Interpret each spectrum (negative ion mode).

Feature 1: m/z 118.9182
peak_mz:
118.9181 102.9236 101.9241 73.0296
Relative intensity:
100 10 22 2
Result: Likely inorganic or metal-containing ion. Estimated probability 0.80. The spectrum may be mixed. Retention time: 6.4 min. CE 40.

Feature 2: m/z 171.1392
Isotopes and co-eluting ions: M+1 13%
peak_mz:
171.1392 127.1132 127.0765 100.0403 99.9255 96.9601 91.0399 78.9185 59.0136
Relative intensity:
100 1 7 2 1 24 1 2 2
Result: C10H19O2-; most likely C10H20O2 as [M-H]-. No structure assigned. Retention time: 6.4 min. CE 40.

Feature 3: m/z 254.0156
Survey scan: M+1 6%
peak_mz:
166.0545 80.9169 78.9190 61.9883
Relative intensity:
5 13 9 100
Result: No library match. Candidate ion formulas, none certain: C7H12NO5S2-, score 0.11. Retention time: 6.4 min. CE 40.

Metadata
Instrument: Thermo Q Exactive HF-X Orbitrap
Study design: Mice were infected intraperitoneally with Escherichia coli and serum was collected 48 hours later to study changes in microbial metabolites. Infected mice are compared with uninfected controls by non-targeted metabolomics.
Method: negative ion data-dependent MS/MS
Run type: pooled QC
This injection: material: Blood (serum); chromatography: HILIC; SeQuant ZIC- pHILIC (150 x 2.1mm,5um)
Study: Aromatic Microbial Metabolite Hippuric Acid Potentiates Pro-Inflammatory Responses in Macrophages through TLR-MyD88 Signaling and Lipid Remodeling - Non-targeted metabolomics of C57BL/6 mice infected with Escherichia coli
